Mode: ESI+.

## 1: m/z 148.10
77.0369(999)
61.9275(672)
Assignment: Likely inorganic or metal-containing ion. A better scan would help confirm this. (p = 0.78). Retention 8.3 min.

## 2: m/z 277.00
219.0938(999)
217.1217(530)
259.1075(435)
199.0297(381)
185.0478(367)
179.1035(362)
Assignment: Likely inorganic or metal-containing ion. A better scan would help confirm this. (p = 0.78). Retention 8.4 min.

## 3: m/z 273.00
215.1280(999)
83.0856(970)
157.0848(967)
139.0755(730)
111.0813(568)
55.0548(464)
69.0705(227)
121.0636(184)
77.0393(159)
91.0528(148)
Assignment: Likely inorganic or metal-containing ion. A better scan would help confirm this. (p = 0.78). Retention 8.7 min.

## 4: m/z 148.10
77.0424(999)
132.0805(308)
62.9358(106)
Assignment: Likely inorganic or metal-containing ion. A better scan would help confirm this. (p = 0.78). Retention 8.6 min.

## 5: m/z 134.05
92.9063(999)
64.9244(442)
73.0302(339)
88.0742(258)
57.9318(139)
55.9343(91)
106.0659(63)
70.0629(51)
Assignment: Likely inorganic or metal-containing ion. A better scan would help confirm this. (p = 0.78). Retention 8.7 min.

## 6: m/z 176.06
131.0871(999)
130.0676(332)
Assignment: Likely inorganic or metal-containing ion. A better scan would help confirm this. (p = 0.78). Retention 8.8 min.

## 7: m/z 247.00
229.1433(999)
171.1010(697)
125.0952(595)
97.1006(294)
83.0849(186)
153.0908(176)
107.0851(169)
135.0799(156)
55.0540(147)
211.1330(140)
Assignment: Likely inorganic or metal-containing ion. A better scan would help confirm this. (p = 0.78). Retention 8.6 min.

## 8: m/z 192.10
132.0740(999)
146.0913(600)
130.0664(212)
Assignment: Likely inorganic or metal-containing ion. A better scan would help confirm this. (p = 0.78). Retention 8.6 min.

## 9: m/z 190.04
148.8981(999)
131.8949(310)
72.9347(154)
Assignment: Likely inorganic or metal-containing ion. A better scan would help confirm this. (p = 0.78). Retention 8.4 min.

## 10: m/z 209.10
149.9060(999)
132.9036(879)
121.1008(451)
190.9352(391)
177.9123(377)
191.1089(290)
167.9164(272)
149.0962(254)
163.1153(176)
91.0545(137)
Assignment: Likely inorganic or metal-containing ion. (p = 0.80). Retention 8.4 min.

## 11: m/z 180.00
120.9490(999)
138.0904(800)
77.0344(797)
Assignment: Likely inorganic or metal-containing ion. A better scan would help confirm this. (p = 0.78). Retention 8.8 min.

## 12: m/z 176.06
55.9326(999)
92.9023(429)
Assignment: Likely inorganic or metal-containing ion. A better scan would help confirm this. (p = 0.78). Retention 8.4 min.

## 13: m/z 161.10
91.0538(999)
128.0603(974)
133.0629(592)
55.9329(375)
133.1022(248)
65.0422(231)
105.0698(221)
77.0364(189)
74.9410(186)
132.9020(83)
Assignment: Likely inorganic or metal-containing ion. A better scan would help confirm this. (p = 0.78). Retention 8.2 min.

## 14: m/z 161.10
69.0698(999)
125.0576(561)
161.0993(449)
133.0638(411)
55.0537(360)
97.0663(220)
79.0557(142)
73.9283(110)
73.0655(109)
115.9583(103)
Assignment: Likely inorganic or metal-containing ion. A better scan would help confirm this. (p = 0.78). Retention 8.6 min.

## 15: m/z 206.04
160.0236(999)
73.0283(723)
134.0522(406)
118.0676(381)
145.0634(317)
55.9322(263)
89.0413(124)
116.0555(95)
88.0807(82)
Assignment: Likely inorganic or metal-containing ion. A better scan would help confirm this. (p = 0.78). Retention 8.3 min.

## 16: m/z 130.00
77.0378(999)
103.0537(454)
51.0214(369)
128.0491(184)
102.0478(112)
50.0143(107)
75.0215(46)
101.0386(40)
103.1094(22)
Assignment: Likely inorganic or metal-containing ion. A better scan would help confirm this. (p = 0.77). Retention 8.6 min.

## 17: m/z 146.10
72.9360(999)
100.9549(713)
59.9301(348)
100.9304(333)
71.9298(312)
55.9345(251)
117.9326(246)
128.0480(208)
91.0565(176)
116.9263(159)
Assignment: Likely inorganic or metal-containing ion. (p = 0.80). Retention 8.4 min.

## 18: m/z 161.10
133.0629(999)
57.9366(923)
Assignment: Likely inorganic or metal-containing ion. A better scan would help confirm this. (p = 0.78). Retention 8.8 min.

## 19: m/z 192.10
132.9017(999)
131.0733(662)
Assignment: Likely inorganic or metal-containing ion. A better scan would help confirm this. (p = 0.78). Retention 8.7 min.

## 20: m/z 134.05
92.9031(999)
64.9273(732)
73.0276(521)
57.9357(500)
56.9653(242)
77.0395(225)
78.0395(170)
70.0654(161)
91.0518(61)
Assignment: Likely inorganic or metal-containing ion. A better scan would help confirm this. (p = 0.78). Retention 8.2 min.

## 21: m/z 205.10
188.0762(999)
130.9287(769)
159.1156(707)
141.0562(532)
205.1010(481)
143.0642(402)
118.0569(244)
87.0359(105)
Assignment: Likely inorganic or metal-containing ion. A better scan would help confirm this. (p = 0.78). Retention 8.3 min.

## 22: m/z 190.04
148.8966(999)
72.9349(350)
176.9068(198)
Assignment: Likely inorganic or metal-containing ion. A better scan would help confirm this. (p = 0.78). Retention 8.2 min.

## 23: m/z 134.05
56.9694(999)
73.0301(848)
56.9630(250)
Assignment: Likely inorganic or metal-containing ion. A better scan would help confirm this. (p = 0.78). Retention 8.6 min.

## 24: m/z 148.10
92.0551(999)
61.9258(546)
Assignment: Likely inorganic or metal-containing ion. A better scan would help confirm this. (p = 0.76). Retention 8.3 min.

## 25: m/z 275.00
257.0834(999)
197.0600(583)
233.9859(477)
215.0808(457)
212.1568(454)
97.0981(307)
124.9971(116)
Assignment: Likely inorganic or metal-containing ion. A better scan would help confirm this. (p = 0.78). Retention 8.3 min.

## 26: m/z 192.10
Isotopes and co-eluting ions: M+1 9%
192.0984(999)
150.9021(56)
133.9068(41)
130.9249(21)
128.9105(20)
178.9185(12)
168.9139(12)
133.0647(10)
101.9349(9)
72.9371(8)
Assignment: Likely inorganic or metal-containing ion. A better scan would help confirm this. (p = 0.78). Retention 8.2 min.

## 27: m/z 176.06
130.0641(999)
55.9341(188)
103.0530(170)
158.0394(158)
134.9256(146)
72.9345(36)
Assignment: Likely inorganic or metal-containing ion. A better scan would help confirm this. (p = 0.78). Retention 8.5 min.

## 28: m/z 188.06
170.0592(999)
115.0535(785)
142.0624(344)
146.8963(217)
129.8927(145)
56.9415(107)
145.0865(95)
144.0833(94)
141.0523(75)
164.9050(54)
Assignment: Likely inorganic or metal-containing ion. A better scan would help confirm this. (p = 0.78). Retention 8.1 min.

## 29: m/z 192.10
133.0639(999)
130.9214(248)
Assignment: Likely inorganic or metal-containing ion. A better scan would help confirm this. (p = 0.78). Retention 8.8 min.

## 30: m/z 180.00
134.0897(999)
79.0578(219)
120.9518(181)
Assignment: Likely inorganic or metal-containing ion. A better scan would help confirm this. (p = 0.78). Retention 8.1 min.

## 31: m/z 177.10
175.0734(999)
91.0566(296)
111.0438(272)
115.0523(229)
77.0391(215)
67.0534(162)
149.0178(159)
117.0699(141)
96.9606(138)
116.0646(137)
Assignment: Likely inorganic or metal-containing ion. A better scan would help confirm this. (p = 0.78). Retention 8.3 min.

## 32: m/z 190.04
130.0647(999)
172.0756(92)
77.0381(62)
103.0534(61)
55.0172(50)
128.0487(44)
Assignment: Likely inorganic or metal-containing ion. A better scan would help confirm this. (p = 0.78). Retention 8.6 min.

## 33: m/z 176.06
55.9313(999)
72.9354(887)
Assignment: Likely inorganic or metal-containing ion. A better scan would help confirm this. (p = 0.78). Retention 8.2 min.

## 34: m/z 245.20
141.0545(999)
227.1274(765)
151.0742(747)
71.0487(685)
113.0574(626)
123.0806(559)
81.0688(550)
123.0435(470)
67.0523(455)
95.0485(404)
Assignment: Likely inorganic or metal-containing ion. A better scan would help confirm this. (p = 0.78). Retention 8.2 min.

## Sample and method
Source: Mus musculus
Mass spectrometer: ABI Sciex 5600 TripleTOF
Study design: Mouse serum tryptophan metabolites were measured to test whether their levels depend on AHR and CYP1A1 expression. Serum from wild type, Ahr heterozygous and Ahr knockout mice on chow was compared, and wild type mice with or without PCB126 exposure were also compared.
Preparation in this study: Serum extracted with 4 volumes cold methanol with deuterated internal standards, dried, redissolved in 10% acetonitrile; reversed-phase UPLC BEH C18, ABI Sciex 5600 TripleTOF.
Treatment: none (chow diet)
Genotype: Ahr knockout (Ahr-/-)
Material: serum
Sample: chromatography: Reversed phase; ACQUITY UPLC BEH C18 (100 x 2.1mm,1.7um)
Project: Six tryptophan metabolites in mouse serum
